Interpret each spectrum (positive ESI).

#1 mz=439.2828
314.2775 27
313.2739 100 C19H37O3+
201.0507 8
183.0406 41 C5H12O5P+
155.0101 50 C3H8O5P+
127.0152 25 C2H8O4P+
98.9840 23 H4O4P+
Result: Tentatively CCCCCCCCCCCCCCCC(=O)OCC(O)COP(=O)(O)OCC or a related isomer (C21H43O7P, [M+H]+). Class: Glycerophospholipids. Estimated probability 0.69. Retention 7.9 min.
Ranked candidates for C21H43O7P [M+H]+: CCCCCCCCCCCCCCCC(=O)OCC(O)COP(=O)(O)OCC, p=69% | CCCCCCCCCCCCCCCC(=O)OCC(O)COP(=O)(OC)OC, p=7% | something else, p=24%

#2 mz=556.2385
399.1413 47
365.1215 17 C18H21O8+
351.1043 22
341.1372 10
329.1353 8
311.1260 11
309.1121 16
297.1156 9
291.0953 10
259.0799 7 C11H15O7+
205.0856 24 C12H13O3+
193.0907 9
187.0736 10
179.0687 49
175.0745 16 C11H11O2+
163.0760 55 C10H11O2+
161.0590 61 C10H9O2+
152.0786 8
151.0753 31 C9H11O2+
147.0449 37
138.0605 8
137.0574 40
133.0663 10
131.0495 100 C9H7O+
123.0788 9
119.0506 32
103.0541 13 C8H7+
91.0553 7
Result: Tentative composition C26H38NO12+. This ion alone may not settle the call. Estimated probability 0.84. Retention 3.3 min.

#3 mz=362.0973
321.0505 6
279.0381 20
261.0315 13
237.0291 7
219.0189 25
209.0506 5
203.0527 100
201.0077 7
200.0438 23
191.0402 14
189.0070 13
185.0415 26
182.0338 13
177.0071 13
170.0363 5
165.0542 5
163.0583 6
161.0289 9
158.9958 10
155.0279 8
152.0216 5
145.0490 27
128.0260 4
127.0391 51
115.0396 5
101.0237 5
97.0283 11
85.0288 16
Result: Losses from the precursor: C6H10O5 to 200.0438, C6H12O6 to 182.0338. Fragments with one fitting formula: 127.0391 C6H7O3+, 115.0396 C5H7O3+, 97.0283 C5H5O2+, 85.0288 C4H5O2+. No confident formula. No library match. Retention 0.4 min.

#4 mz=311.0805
311.0811 25 C12H15N4O4S+ (precursor)
245.1028 13 C12H13N4O2+ (loss of H2O2S)
230.0796 6
218.0216 10 C6H8N3O4S+ from *S(=O)(=O)Nc1cc(OC)nc(OC)n1
173.0580 6
157.0794 7
156.0766 100 C6H10N3O2+ from *Nc1cc(OC)nc(OC)n1
156.0110 43 C6H6NO2S+ from *S(=O)(=O)c1ccc(N)cc1
155.0677 7
154.0611 12 C6H8N3O2+ from *Nc1cc(OC)nc(OC)n1
141.0537 4 C7H9O3+
108.0444 36 C6H6NO+
92.0496 14 C6H6N+ from *c1ccc(N)cc1
Result: [M+H]+ of C12H14N4O4S, probably Sulfadimethoxine, COc1cc(NS(=O)(=O)c2ccc(N)cc2)nc(OC)n1. Class: Benzene and substituted derivatives. Estimated probability 0.79. Retention 4.4 min.
Ranked candidates for C12H14N4O4S [M+H]+: Sulfadimethoxine, COc1cc(NS(=O)(=O)c2ccc(N)cc2)nc(OC)n1, p=79% | sulphamoprine, COc1cc(OC)nc(NS(=O)(=O)c2ccc(N)cc2)n1, p=9% | Sulfadoxine, COc1ncnc(NS(=O)(=O)c2ccc(N)cc2)c1OC, p=5% | something else, p=7%

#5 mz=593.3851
468.3788 36
467.3732 100 C28H51O5+
467.2868 5
313.2722 11 C19H37O3+
239.2369 7 C16H31O+
229.1374 4
183.0408 10 C5H12O5P+
174.1222 4
173.1152 7
155.1067 15 C9H15O2+
109.1002 16 C8H13+
Result: Ion C30H58O9P+, likely [M+H]+ of C30H57O9P; structure open. Estimated probability 0.83. Retention 9.4 min.
Ranked candidates for C30H57O9P [M+H]+: CCCCCCCCCCCCCCCC(=O)OCC(COP(=O)(O)OCC)OC(=O)CCCCCCCC=O (in silico), p=20% | something else, p=80%

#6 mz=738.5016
738.5007 36 C39H74NNaO8P+ (precursor)
735.4564 4
696.4671 9
695.4606 24 C37H69NaO8P+ (loss of C2H5N)
602.5229 30
601.5183 100
600.5088 13
599.5035 41
598.4828 17 C38H64NO4+
597.4830 23 C37H66NaO4+
576.5070 8
575.5061 23
337.2772 6
306.2791 11 C20H36NO+
263.2384 6
184.0726 6
164.0068 44 C6H5NaO4+•
145.9959 4
123.1179 6
120.9655 17
95.0877 5
Result: Tentative composition C39H74NNaO8P+. Class: Glycerophospholipids. Estimated probability 0.86. Retention 9.5 min.

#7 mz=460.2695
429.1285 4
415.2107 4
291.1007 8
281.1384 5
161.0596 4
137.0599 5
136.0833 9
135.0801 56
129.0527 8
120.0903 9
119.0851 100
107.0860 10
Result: Fragments with one fitting formula: 137.0599 C8H9O2+, 119.0851 C9H11+, 107.0860 C8H11+. No confident formula. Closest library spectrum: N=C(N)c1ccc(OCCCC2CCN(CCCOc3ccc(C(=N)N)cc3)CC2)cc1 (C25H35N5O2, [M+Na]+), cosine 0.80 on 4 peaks; too weak to name it. Retention 6.3 min.

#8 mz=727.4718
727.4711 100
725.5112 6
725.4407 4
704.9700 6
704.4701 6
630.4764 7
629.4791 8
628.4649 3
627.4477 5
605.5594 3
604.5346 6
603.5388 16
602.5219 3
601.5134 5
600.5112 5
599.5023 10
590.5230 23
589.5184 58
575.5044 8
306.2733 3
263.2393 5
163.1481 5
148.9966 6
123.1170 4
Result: Fragments with one fitting formula: 163.1481 C12H19+, 123.1170 C9H15+. No confident formula. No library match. Retention 10.1 min.

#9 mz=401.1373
263.1054 27 C18H15O2+
249.0867 8
248.0821 17 C17H12O2+•
247.0739 8 C17H11O2+
246.0975 5
245.0946 14 C18H13O+
244.0884 5
235.1129 35
231.0790 7 C17H11O+
221.0885 6
220.0861 23
217.0973 5
215.0842 8 C17H11+
207.0718 6
203.0850 8 C16H11+
202.0797 8
194.0732 7
171.0812 5
170.0697 8
169.0656 30
145.0669 6
141.0698 7 C11H9+
132.0554 21
131.0483 62 C9H7O+
121.0288 28 C7H5O2+
108.0522 12
107.0485 100 C7H7O+
103.0528 8
Result: Tentative composition C25H21O5+. Estimated probability 0.69. Retention 6.3 min.

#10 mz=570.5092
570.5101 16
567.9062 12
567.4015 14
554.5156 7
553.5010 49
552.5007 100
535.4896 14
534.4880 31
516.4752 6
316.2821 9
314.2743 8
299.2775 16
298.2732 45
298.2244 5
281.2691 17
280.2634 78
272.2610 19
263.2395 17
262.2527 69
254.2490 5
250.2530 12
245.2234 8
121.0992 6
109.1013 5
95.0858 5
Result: Tentative composition C34H68NO5+. This spectrum alone may not be enough to confirm it. Retention 10.3 min.

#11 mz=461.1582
324.1311 5
323.1256 21 C20H19O4+
308.1037 10 C19H16O4+•
295.1246 6
293.1042 7
293.0810 4 C18H13O4+
292.1045 31
291.1013 100 C19H15O3+
277.0861 11 C18H13O3+
276.0789 19 C18H12O3+•
264.1122 5
263.1061 22 C18H15O2+
261.0929 6
260.0815 29 C18H12O2+•
259.0732 24
249.0851 5
248.0793 17
232.0871 13 C17H12O+•
231.0806 22 C17H11O+
203.0868 9
200.0808 8
199.0748 25 C13H11O2+
184.0505 5
162.0591 4
161.0586 26 C10H9O2+
137.0589 81 C8H9O2+
122.0361 5
121.0269 10
Result: Ion C27H25O7+, likely [M+H]+ of C27H24O7; structure open. Estimated probability 0.76. Retention 6.2 min.

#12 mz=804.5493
804.5529 100 C44H80NNaO8P+ (precursor)
747.4939 8 C41H73NaO8P+ (loss of C3H7N)
746.4808 36 C41H72NaO8P+•
745.4758 71 C41H71NaO8P+ (loss of C3H9N)
623.4812 4
622.4869 20
621.4866 77
600.5090 11
599.4999 29
524.3124 3
502.3203 4
465.2375 5
263.2352 6
184.0684 4
164.9920 5 C2H7NaO5P+
146.9815 67 C2H5NaO4P+
86.0986 4
Result: Tentatively the lipid PC 36:4 (C44H80NO8P, [M+Na]+). Estimated probability 0.59. Retention 9.6 min.

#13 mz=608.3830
608.3834 5 C26H58NO14+ (precursor)
327.1617 9
219.1013 23 C13H15O3+
203.1059 7 C13H15O2+
195.0669 8
163.0730 18
162.0641 20
161.0592 100 C10H9O2+
151.0389 31 C8H7O3+
145.0540 7
137.0600 22 C8H9O2+
133.0878 12
133.0620 16
131.0482 11 C9H7O+
127.0387 7 C6H7O3+
105.0690 9 C8H9+
89.0607 7
Result: [M+NH4]+ of C26H54O14; best candidate, uncertain: HO-PEG13-OH, OCCOCCOCCOCCOCCOCCOCCOCCOCCOCCOCCOCCOCCO. A better scan would help confirm this. Estimated probability 0.70. Retention 3.9 min.
Ranked candidates for C26H54O14 [M+NH4]+: HO-PEG13-OH, OCCOCCOCCOCCOCCOCCOCCOCCOCCOCCOCCOCCOCCO, p=70% | something else, p=30%

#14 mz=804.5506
804.5529 100 C44H80NNaO8P+ (precursor)
747.4875 7
746.4826 25
745.4793 67 C41H71NaO8P+ (loss of C3H9N)
623.4961 7
622.4875 31
621.4861 61
601.5100 3
600.5073 10
599.5040 23 C39H67O4+
524.3055 3
502.3259 5
465.2398 7 C25H38O6P+
184.0739 5
164.9901 5
146.9816 72 C2H5NaO4P+
86.0962 4 C5H12N+
Result: Tentatively the lipid PC 36:4 (C44H80NO8P, [M+Na]+). Estimated probability 0.60. Retention 9.0 min.

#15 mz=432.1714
163.0599 15 C6H11O5+
145.0494 32 C6H9O4+
128.0438 4
127.0393 55 C6H7O3+
115.0402 6
109.0280 5 C6H5O2+
97.0289 18 C5H5O2+
91.0562 5
90.0554 100
85.0291 19 C4H5O2+
Result: Tentative composition C15H30NO13+. Estimated probability 0.58. Retention 0.3 min.

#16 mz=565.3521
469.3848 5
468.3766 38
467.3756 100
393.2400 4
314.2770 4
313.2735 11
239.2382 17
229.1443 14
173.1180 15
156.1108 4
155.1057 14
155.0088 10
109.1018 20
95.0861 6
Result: Losses from the precursor: H3PO4 to 467.3756. Fragments with one fitting formula: 109.1018 C8H13+, 95.0861 C7H11+. No confident formula. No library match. Retention 8.7 min.

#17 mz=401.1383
264.1095 13
263.1064 50 C18H15O2+
262.0955 5
248.0801 25
247.0737 10 C17H11O2+
246.0989 8
245.0934 24
235.1105 22 C17H15O+
233.0945 4
231.0831 6
227.0851 5 C18H11+
221.0894 7
220.0876 20 C16H12O+•
219.0797 6 C16H11O+
217.0995 13
207.0802 12 C15H11O+
206.0711 5
202.0799 9
194.0699 6
170.0701 8
169.0641 28 C12H9O+
145.0633 5
132.0559 10 C9H8O+•
131.0486 69 C9H7O+
121.0284 20 C7H5O2+
108.0499 6
107.0487 100 C7H7O+
103.0536 8 C8H7+
Result: Tentative composition C25H21O5+. Estimated probability 0.69. Retention 6.4 min.

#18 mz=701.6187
699.9762 10
699.4748 15
698.9719 9
698.4733 15
666.6055 18 C44H78N2O2+•
665.5981 23 C44H77N2O2+ (loss of 2 H2O)
589.4814 5
577.5156 4 C37H69O4+
575.5055 7
402.3565 14
401.3524 35 C26H45N2O+
386.3292 4
385.3285 28
384.3255 100 C26H42NO+
355.3008 9
313.2740 4 C19H37O3+
184.0732 10 C9H12O4+•
131.0837 6
Result: Tentative composition C44H81N2O4+. Class: Fatty Acyls. Estimated probability 0.67. Retention 9.6 min.
Ranked candidates for C44H80N2O4 [M+H]+: CCCCCCC(O)CCCCCCCCCCC(=O)NCc1cccc(CNC(=O)CCCCCCCCCCC(O)CCCCCC)c1, p=28% | CCCCCCC(O)CCCCCCCCCCC(=O)NCc1ccc(CNC(=O)CCCCCCCCCCC(O)CCCCCC)cc1, p=17% | CCCCCCCC(O)CCCCCCCCCC(=O)NCc1cccc(CNC(=O)CCCCCCCCCC(O)CCCCCCC)c1, p=3% | something else, p=52%

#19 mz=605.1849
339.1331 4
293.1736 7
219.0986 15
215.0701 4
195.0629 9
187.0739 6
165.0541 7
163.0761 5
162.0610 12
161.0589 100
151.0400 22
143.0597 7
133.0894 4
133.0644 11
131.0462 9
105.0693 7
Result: Fragments with one fitting formula: 143.0597 C9H7N2+, 105.0693 C8H9+. No confident formula. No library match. Retention 3.9 min.

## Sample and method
Source given for the study: food metagenome
Instrument: maXis
Run details: material: carrot, raw; method: dilution 1x
Dataset: GFOP - subsets - Qemistree
Repository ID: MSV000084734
